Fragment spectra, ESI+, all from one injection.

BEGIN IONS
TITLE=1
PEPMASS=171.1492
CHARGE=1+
55.0546 243 C4H7+
69.0699 53 C5H9+
72.0444 959 C3H6NO+ loss of C6H13N
72.0810 63 C4H10N+ loss of C5H9NO
83.0855 265 C6H11+ loss of C3H8N2O
84.0444 450 C4H6NO+ loss of C5H13N
84.0809 17
86.0600 29
86.0966 58 C5H12N+ loss of C4H7NO
89.0709 875 C3H9N2O+ loss of C6H10
92.0493 32
93.0573 37
94.0606 33
98.0599 18
98.0965 31
107.0855 34
113.1072 75 C6H13N2+ loss of C3H6O
126.0547 42
126.0910 28
130.0499 296
154.1337 34
171.1492 999 C9H19N2O+ (precursor)
END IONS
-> C9H19N2O+; most likely C9H18N2O as [M+H]+. No structure assigned. Estimated probability 0.77. RT 5.7 min.
Possible structures for C9H18N2O [M+H]+ (probability): 3-Cyclohexyl-1,1-dimethylurea, CN(C)C(=O)NC1CCCCC1 0.41; something else 0.59

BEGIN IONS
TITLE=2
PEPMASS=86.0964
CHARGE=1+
53.0025 10
56.0498 25 C3H6N+ loss of C2H6
57.0576 20
58.0654 56 C3H8N+ loss of C2H4
68.0497 18
69.0336 74
69.0700 104 C5H9+ loss of NH3
71.0731 122
86.0964 999 C5H12N+ (precursor)
END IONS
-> C5H12N+; most likely C5H11N as [M+H]+. No structure assigned. Estimated probability 0.72. RT 5.7 min.

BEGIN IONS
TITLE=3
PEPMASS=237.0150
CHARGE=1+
55.0547 31
59.0606 20
61.0110 595 C2H5S+
70.0652 68
81.0699 27
86.0061 69 C3H4NS+
95.0855 24
97.0763 21
109.0762 32
110.0714 36
111.0918 38
112.0873 57
123.0917 34
126.1030 23
138.1032 33
151.0979 22
152.0170 153 C7H6NOS+ loss of C3H3NS
177.0119 838 C8H5N2OS+ loss of C2H4S
179.1299 32
191.0280 28
220.1544 29
237.0157 999 C10H9N2OS2+ (precursor)
END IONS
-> [M+H]+ of C10H8N2OS2; best candidate, uncertain: 2-(4,5-dihydro-1,3-thiazol-2-yl)-1,3-benzothiazol-6-ol, Oc1ccc2nc(C3=NCCS3)sc2c1. Class: Benzothiazoles. Estimated probability 0.52. RT 5.5 min.
Possible structures for C10H8N2OS2 [M+H]+ (probability): 2-(4,5-dihydro-1,3-thiazol-2-yl)-1,3-benzothiazol-6-ol, Oc1ccc2nc(C3=NCCS3)sc2c1 0.52; something else 0.48

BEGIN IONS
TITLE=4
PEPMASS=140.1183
56.0499 119 C3H6N+ loss of C4H8N2
57.0451 98 C2H5N2+ loss of C5H9N
58.0291 181
58.0655 59 C3H8N+ loss of C4H6N2
59.0607 46 C2H7N2+ loss of C5H7N
68.0496 60 C4H6N+ loss of C3H8N2
70.0652 68 C4H8N+ loss of C3H6N2
71.0605 72 C3H7N2+ loss of C4H7N
81.0448 58 C4H5N2+ loss of C3H9N
82.0652 76 C5H8N+ loss of C2H6N2
95.0605 72 C5H7N2+ loss of C2H7N
97.0762 91 C5H9N2+ loss of C2H5N
98.0714 999 C4H8N3+ loss of C3H6
98.0965 67 C6H12N+ loss of CH2N2
99.0554 193
99.0917 89 C5H11N2+ loss of C2H3N
112.0870 40 C5H10N3+ loss of C2H4
116.9721 51
122.0714 523
123.0554 39
123.0916 59 C7H11N2+ loss of NH3
140.1180 416 C7H14N3+ (precursor)
END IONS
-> C7H14N3+; most likely C7H13N3 as [M+H]+. No structure assigned. Estimated probability 0.86. RT 5.4 min.

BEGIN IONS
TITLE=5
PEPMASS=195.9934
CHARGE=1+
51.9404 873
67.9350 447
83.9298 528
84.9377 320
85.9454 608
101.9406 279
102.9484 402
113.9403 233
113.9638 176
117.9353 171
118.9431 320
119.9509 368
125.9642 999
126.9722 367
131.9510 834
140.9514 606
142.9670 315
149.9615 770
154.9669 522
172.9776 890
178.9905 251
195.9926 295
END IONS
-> Reads as inorganic or metal-containing ion. Estimated probability 0.80. RT 5.7 min.

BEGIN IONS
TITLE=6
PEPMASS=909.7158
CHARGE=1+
67.0544 985 C5H7+
69.0700 799 C5H9+
71.0856 409 C5H11+
79.0542 398 C6H7+
81.0700 999 C6H9+
83.0855 436 C6H11+
85.1009 171 C6H13+
91.0541 283 C7H7+
93.0698 391 C7H9+
95.0854 935 C7H11+
97.1014 165 C7H13+
105.0697 105 C8H9+
107.0854 157 C8H11+
109.1012 308 C8H13+
119.9147 77
283.0193 511
333.2037 271 C18H30NaO4+
526.9507 78
623.0455 84
627.5325 287 C39H72NaO4+
653.4717 87
821.6275 114 C50H86NaO7+ loss of C5H12O
END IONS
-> Best ion formula, uncertain: C55H98NaO8+. RT 5.5 min.

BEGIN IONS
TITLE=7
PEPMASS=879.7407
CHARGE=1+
67.0544 336 C5H7+
69.0700 219 C5H9+
71.0856 63 C5H11+
79.0542 60 C6H7+
81.0699 463 C6H9+
83.0856 179 C6H11+
85.1012 61 C6H13+
93.0702 103 C7H9+
95.0856 341 C7H11+
97.1014 61 C7H13+
109.1012 188 C8H13+
121.1013 48 C9H13+
123.1166 35 C9H15+
338.9271 39
578.5220 127
580.5323 64
597.4846 148 C37H66NaO4+
599.4954 52
606.5537 62
623.5004 54 C39H68NaO4+
765.3320 35
879.7398 999 C55H100NaO6+ (precursor)
END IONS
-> C55H100NaO6+; most likely C55H100O6 as [M+Na]+. No structure assigned. Class: Glycerolipids. Estimated probability 0.90. RT 5.5 min.

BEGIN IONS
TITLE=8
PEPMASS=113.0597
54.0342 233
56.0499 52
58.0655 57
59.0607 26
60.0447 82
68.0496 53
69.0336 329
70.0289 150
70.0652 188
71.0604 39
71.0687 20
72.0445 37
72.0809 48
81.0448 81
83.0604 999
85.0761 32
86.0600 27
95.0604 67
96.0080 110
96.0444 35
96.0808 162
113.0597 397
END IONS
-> By mass alone: 83.0604 C4H7N2+, 81.0448 C4H5N2+, 70.0289 C3H4NO+, 69.0336 C4H5O+, 68.0496 C4H6N+, 56.0499 C3H6N+, 54.0342 C3H4N+. RT 5.5 min.

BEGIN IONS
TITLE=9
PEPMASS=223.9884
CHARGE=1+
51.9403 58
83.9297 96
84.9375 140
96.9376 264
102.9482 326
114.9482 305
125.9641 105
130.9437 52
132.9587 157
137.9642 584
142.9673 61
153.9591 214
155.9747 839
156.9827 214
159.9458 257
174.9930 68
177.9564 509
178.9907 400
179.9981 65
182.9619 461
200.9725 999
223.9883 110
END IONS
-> Reads as inorganic or metal-containing ion. Estimated probability 0.80. RT 5.7 min.

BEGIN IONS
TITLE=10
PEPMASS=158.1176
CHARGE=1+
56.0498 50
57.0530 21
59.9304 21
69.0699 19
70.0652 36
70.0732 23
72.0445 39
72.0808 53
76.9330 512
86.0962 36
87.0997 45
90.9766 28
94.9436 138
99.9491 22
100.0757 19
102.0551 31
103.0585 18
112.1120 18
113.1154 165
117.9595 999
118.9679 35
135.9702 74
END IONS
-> Best ion formula, uncertain: C8H16NO2+. Much of the strong signal is not assigned to this ion. RT 5.7 min.

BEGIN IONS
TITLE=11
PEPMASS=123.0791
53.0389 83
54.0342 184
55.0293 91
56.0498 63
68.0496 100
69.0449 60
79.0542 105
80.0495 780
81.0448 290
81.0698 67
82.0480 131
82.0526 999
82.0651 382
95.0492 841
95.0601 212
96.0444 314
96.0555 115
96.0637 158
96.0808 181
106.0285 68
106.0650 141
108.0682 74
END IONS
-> By mass alone: 95.0601 C5H7N2+, 95.0492 C6H7O+, 82.0651 C5H8N+, 81.0698 C6H9+, 81.0448 C4H5N2+, 80.0495 C5H6N+, 79.0542 C6H7+, 69.0449 C3H5N2+, 68.0496 C4H6N+, 56.0498 C3H6N+, 55.0293 C2H3N2+, 54.0342 C3H4N+, 53.0389 C4H5+. RT 5.3 min.

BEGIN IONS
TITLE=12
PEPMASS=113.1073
54.0342 203 C3H4N+ loss of C3H9N
56.0499 45 C3H6N+ loss of C3H7N
58.0654 53 C3H8N+ loss of C3H5N
59.0607 38
60.0447 94
68.0496 60 C4H6N+ loss of C2H7N
69.0336 383
70.0289 187
70.0652 196 C4H8N+ loss of C2H5N
71.0603 32
71.0685 23
72.0444 39
72.0808 46 C4H10N+ loss of C2H3N
81.0448 81
83.0604 999 C4H7N2+ loss of C2H6
85.0760 35
86.0599 23
95.0603 74
96.0080 105
96.0447 38
96.0808 181 C6H10N+ loss of NH3
113.1072 214 C6H13N2+ (precursor)
END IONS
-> C6H13N2+; most likely C6H12N2 as [M+H]+. No structure assigned. Estimated probability 0.88. RT 5.5 min.

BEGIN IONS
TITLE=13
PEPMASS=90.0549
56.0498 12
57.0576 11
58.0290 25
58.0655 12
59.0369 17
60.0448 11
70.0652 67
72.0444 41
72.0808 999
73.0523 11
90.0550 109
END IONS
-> Ion formula C3H8NO2+; adduct and structure open. Much of the strong signal is not assigned to this ion. RT 5.5 min.

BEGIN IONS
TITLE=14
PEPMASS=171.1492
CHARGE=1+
55.0546 189 C4H7+
56.0498 21
59.0606 33
70.0652 39 C4H8N+
72.0445 939 C3H6NO+ loss of C6H13N
72.0808 67 C4H10N+ loss of C5H9NO
83.0855 232 C6H11+ loss of C3H8N2O
84.0444 124 C4H6NO+ loss of C5H13N
85.0761 27
86.0961 28
89.0709 845 C3H9N2O+ loss of C6H10
92.0496 41 C6H6N+ loss of C3H13NO
93.0520 30
93.0578 43
94.0604 49
110.0715 32
111.0916 54 C6H11N2+ loss of C3H8O
112.0756 21
113.1073 150 C6H13N2+ loss of C3H6O
130.0498 79
154.1338 89
171.1491 999 C9H19N2O+ (precursor)
END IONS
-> C9H19N2O+; most likely C9H18N2O as [M+H]+. No structure assigned. Estimated probability 0.88. RT 5.5 min.
Possible structures for C9H18N2O [M+H]+ (probability): 3-Cyclohexyl-1,1-dimethylurea, CN(C)C(=O)NC1CCCCC1 0.27; something else 0.73

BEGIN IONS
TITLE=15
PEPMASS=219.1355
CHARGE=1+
56.0498 136 C3H6N+
68.0499 118 C4H6N+
69.0337 86
69.0449 142 C3H5N2+
70.0653 165 C4H8N+
82.9450 141
95.0607 212 C5H7N2+
109.0764 214 C6H9N2+
110.0714 406 C5H8N3+
112.0872 262 C5H10N3+
113.0598 878
134.0715 184 C7H8N3+ loss of C3H7N3
136.0869 413 C7H10N3+ loss of C3H5N3
137.0824 380 C6H9N4+ loss of C4H6N2
151.0983 198 C7H11N4+ loss of C3H4N2
160.0880 105
161.0825 225 C8H9N4+ loss of C2H6N2
176.0939 194 C8H10N5+ loss of C2H5N
177.1133 312
178.1087 354 C8H12N5+ loss of C2H3N
202.1088 280 C10H12N5+ loss of NH3
219.1367 999 C10H15N6+ (precursor)
END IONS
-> Best ion formula, uncertain: C10H15N6+. Estimated probability 0.57. RT 5.4 min.

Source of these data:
Acquired on: Q Exactive
Run type: blank
Method: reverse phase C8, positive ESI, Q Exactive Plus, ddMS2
Study: Mice GIMap Large-Intestine Positive
